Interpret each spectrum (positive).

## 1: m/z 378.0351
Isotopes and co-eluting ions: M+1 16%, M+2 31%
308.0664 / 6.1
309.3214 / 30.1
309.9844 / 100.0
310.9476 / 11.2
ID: Reads as inorganic or metal-containing ion. Observed at 42.3 min. Energy setting: 35.

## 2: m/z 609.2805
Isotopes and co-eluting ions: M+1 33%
174.0490 / 2.9
195.0842 / 18.0
196.1299 / 6.2
224.1051 / 3.6
236.2337 / 6.8
237.2132 / 3.3
337.2071 / 2.4
349.1614 / 2.0
365.2157 / 8.5 C17H33O8+
366.2256 / 11.5 C20H32NO5+
368.2326 / 9.2
369.3019 / 8.0
380.1995 / 2.5
397.2060 / 59.9
398.2592 / 100.0
434.2597 / 2.1
435.4764 / 4.3
436.2507 / 8.7
437.2422 / 12.4 C26H33N2O4+
448.2434 / 69.5
449.2205 / 99.4
578.1288 / 42.5
592.2879 / 5.0
593.2667 / 3.6
ID: Tentatively Reserpine, COC(=O)C1C2CC3c4[nH]c5cc(OC)ccc5c4CCN3CC2CC(OC(=O)c2cc(OC)c(OC)c(OC)c2)C1OC (C33H40N2O9, [M+H]+). This scan alone may not settle the call. Observed at 42.3 min. Energy setting: 35.
Candidates for C33H40N2O9 [M+H]+, with the chance of each: 52% Reserpine, COC(=O)C1C2CC3c4[nH]c5cc(OC)ccc5c4CCN3CC2CC(OC(=O)c2cc(OC)c(OC)c(OC)c2)C1OC; 4% Methoserpidine, COC(=O)C1C2CC3c4[nH]c5ccc(OC)cc5c4CCN3CC2CC(OC(=O)c2cc(OC)c(OC)c(OC)c2)C1OC; 44% other

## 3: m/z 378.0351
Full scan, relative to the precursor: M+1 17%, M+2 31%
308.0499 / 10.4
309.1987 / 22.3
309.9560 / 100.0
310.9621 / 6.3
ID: Reads as inorganic or metal-containing ion. Observed at 42.3 min. Energy setting: 35.

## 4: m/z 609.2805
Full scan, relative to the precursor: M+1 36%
174.1848 / 2.5
195.0833 / 16.2
196.2105 / 6.6
224.1119 / 2.3
236.2632 / 7.6
237.2596 / 3.7
337.3461 / 2.1
365.2451 / 8.1
366.2401 / 13.3
368.1943 / 6.5
369.2212 / 9.9
381.2228 / 2.8
397.2383 / 54.6 C25H33O4+
398.2123 / 100.0 C27H28NO2+
414.3049 / 2.1
435.2708 / 3.0
436.2889 / 10.7
437.2076 / 12.7
448.2200 / 56.2
449.2218 / 97.3 C30H29N2O2+
577.2717 / 3.5
578.2899 / 34.6
592.1523 / 3.9
593.2500 / 3.7
ID: Tentative composition C33H41N2O9+. This scan alone may not settle the call. Observed at 42.3 min. Energy setting: 35.
Candidates for C33H40N2O9 [M+H]+, with the chance of each: 30% Reserpine, COC(=O)C1C2CC3c4[nH]c5cc(OC)ccc5c4CCN3CC2CC(OC(=O)c2cc(OC)c(OC)c(OC)c2)C1OC; 12% Methoserpidine, COC(=O)C1C2CC3c4[nH]c5ccc(OC)cc5c4CCN3CC2CC(OC(=O)c2cc(OC)c(OC)c(OC)c2)C1OC; 58% other

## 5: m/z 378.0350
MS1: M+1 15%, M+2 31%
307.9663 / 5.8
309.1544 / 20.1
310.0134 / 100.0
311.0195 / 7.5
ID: Reads as inorganic or metal-containing ion. This scan alone may not settle the call. Observed at 42.3 min. Energy setting: 35.

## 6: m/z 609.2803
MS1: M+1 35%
174.1784 / 2.8
192.2043 / 2.2
195.0676 / 18.2
196.0745 / 6.5 C13H10NO+
236.1341 / 7.5
237.2688 / 2.7
337.2455 / 3.0
349.2911 / 2.3
354.2567 / 2.1
365.1652 / 7.6
366.2645 / 13.6
368.2173 / 8.3
369.2618 / 8.0
381.3735 / 2.0
397.2247 / 59.4
398.2645 / 91.2
434.2792 / 2.2
435.4750 / 3.0
436.2946 / 9.9
437.1548 / 12.0 C20H25N2O9+
448.2042 / 64.7
449.2406 / 100.0
561.2930 / 2.2
577.4936 / 9.0
578.2817 / 31.7
592.4329 / 4.0
593.3416 / 4.0
ID: Tentatively Reserpine, COC(=O)C1C2CC3c4[nH]c5cc(OC)ccc5c4CCN3CC2CC(OC(=O)c2cc(OC)c(OC)c(OC)c2)C1OC (C33H40N2O9, [M+H]+). Observed at 42.4 min. Energy setting: 35.
Candidates for C33H40N2O9 [M+H]+, with the chance of each: 62% Reserpine, COC(=O)C1C2CC3c4[nH]c5cc(OC)ccc5c4CCN3CC2CC(OC(=O)c2cc(OC)c(OC)c(OC)c2)C1OC; 5% Methoserpidine, COC(=O)C1C2CC3c4[nH]c5ccc(OC)cc5c4CCN3CC2CC(OC(=O)c2cc(OC)c(OC)c(OC)c2)C1OC; 33% other

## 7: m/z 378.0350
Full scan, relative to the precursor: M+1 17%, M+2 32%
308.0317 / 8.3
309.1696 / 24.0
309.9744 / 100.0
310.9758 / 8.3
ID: Reads as inorganic or metal-containing ion. Observed at 42.4 min. Energy setting: 35.

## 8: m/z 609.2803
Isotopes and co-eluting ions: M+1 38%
174.1693 / 2.8
195.0816 / 15.4 C14H11O+
196.1664 / 5.4
236.1569 / 6.8
237.1986 / 4.5
365.2250 / 8.6
366.2512 / 12.3
367.2446 / 2.2
368.2117 / 8.1
369.2341 / 9.0 C26H29N2+
397.2109 / 55.5 C23H29N2O4+
398.2850 / 92.8 C29H36N+
435.2626 / 3.4
436.2303 / 9.0
437.1819 / 11.7 C22H29O9+
448.2062 / 60.7
449.2609 / 100.0
578.1486 / 36.7
592.2570 / 5.1 C33H38NO9+ (NH3 lost)
593.2656 / 2.5
ID: Tentatively Reserpine, COC(=O)C1C2CC3c4[nH]c5cc(OC)ccc5c4CCN3CC2CC(OC(=O)c2cc(OC)c(OC)c(OC)c2)C1OC (C33H40N2O9, [M+H]+). This scan alone may not settle the call. Observed at 42.4 min. Energy setting: 35.
Candidates for C33H40N2O9 [M+H]+, with the chance of each: 58% Reserpine, COC(=O)C1C2CC3c4[nH]c5cc(OC)ccc5c4CCN3CC2CC(OC(=O)c2cc(OC)c(OC)c(OC)c2)C1OC; 3% Methoserpidine, COC(=O)C1C2CC3c4[nH]c5ccc(OC)cc5c4CCN3CC2CC(OC(=O)c2cc(OC)c(OC)c(OC)c2)C1OC; 39% other

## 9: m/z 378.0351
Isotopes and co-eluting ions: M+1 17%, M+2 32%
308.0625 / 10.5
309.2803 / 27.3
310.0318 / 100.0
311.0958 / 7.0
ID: Reads as inorganic or metal-containing ion. This scan alone may not settle the call. Observed at 42.4 min. Energy setting: 35.

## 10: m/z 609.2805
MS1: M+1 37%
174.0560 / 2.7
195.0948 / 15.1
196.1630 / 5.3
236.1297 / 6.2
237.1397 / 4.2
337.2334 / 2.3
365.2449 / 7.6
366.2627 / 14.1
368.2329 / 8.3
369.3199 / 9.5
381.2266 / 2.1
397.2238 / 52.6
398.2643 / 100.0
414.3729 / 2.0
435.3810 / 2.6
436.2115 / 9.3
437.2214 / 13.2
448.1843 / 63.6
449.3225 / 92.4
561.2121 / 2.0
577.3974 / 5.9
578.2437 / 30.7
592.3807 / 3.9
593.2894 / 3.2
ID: Tentative composition C33H41N2O9+. This scan alone may not settle the call. Observed at 42.4 min. Energy setting: 35.

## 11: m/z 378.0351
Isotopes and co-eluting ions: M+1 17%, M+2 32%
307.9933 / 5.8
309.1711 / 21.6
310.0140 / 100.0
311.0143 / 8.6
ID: Reads as inorganic or metal-containing ion. This scan alone may not settle the call. Observed at 42.4 min. Energy setting: 35.

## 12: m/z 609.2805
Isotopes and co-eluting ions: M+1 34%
195.0441 / 17.3 C13H7O2+
196.1846 / 5.9
224.0613 / 2.7
236.1565 / 7.4
237.2509 / 3.4
337.2463 / 2.5
365.2648 / 9.1
366.2300 / 11.1
368.2186 / 8.4
369.2530 / 8.7 C23H33N2O2+
397.2263 / 56.4 C27H29N2O+
398.2148 / 95.8
414.3888 / 2.3
434.2455 / 2.5
435.2921 / 3.7
436.2383 / 13.4
437.2536 / 11.5
448.2031 / 64.2
449.1876 / 100.0 C22H29N2O8+
577.3721 / 8.0
578.2988 / 33.4
592.3331 / 4.8
593.3757 / 4.1
ID: Tentatively Reserpine, COC(=O)C1C2CC3c4[nH]c5cc(OC)ccc5c4CCN3CC2CC(OC(=O)c2cc(OC)c(OC)c(OC)c2)C1OC (C33H40N2O9, [M+H]+). This scan alone may not settle the call. Observed at 42.5 min. Energy setting: 35.
Candidates for C33H40N2O9 [M+H]+, with the chance of each: 58% Reserpine, COC(=O)C1C2CC3c4[nH]c5cc(OC)ccc5c4CCN3CC2CC(OC(=O)c2cc(OC)c(OC)c(OC)c2)C1OC; 3% Methoserpidine, COC(=O)C1C2CC3c4[nH]c5ccc(OC)cc5c4CCN3CC2CC(OC(=O)c2cc(OC)c(OC)c(OC)c2)C1OC; 39% other

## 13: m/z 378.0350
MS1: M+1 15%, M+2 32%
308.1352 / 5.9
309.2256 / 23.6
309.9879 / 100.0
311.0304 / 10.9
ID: Reads as inorganic or metal-containing ion. This scan alone may not settle the call. Observed at 42.5 min. Energy setting: 35.

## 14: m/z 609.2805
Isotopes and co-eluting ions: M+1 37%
174.0756 / 2.6
175.1843 / 2.1
195.0608 / 17.2 C5H11N2O6+
196.1548 / 5.9
224.1870 / 2.8
236.1354 / 7.1
237.1910 / 3.6
337.1653 / 2.1
365.3220 / 10.1
366.2761 / 11.6
368.2640 / 8.6
369.2222 / 9.9
380.2170 / 2.2
397.2496 / 60.3
398.2442 / 100.0
435.5112 / 4.7
436.2506 / 9.5
437.2772 / 12.9
448.2154 / 75.0
449.2401 / 93.4
577.2310 / 7.3
578.2508 / 32.8
592.2930 / 4.9
593.3564 / 2.9
ID: Tentatively Reserpine, COC(=O)C1C2CC3c4[nH]c5cc(OC)ccc5c4CCN3CC2CC(OC(=O)c2cc(OC)c(OC)c(OC)c2)C1OC (C33H40N2O9, [M+H]+). This scan alone may not settle the call. Observed at 42.5 min. Energy setting: 35.
Candidates for C33H40N2O9 [M+H]+, with the chance of each: 58% Reserpine, COC(=O)C1C2CC3c4[nH]c5cc(OC)ccc5c4CCN3CC2CC(OC(=O)c2cc(OC)c(OC)c(OC)c2)C1OC; 3% Methoserpidine, COC(=O)C1C2CC3c4[nH]c5ccc(OC)cc5c4CCN3CC2CC(OC(=O)c2cc(OC)c(OC)c(OC)c2)C1OC; 39% other

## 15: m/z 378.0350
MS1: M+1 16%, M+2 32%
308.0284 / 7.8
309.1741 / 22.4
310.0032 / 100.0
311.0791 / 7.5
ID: Reads as inorganic or metal-containing ion. This scan alone may not settle the call. Observed at 42.5 min. Energy setting: 35.

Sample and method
Listed for the study as a whole: Jatropha curcas, blank sample
Acquired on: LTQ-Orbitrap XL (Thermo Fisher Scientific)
This injection: dev stage: stage 3; isolate: KDRI2022_SE15_JC0003; tissue: fruit; organism: Jatropha curcas
Dataset: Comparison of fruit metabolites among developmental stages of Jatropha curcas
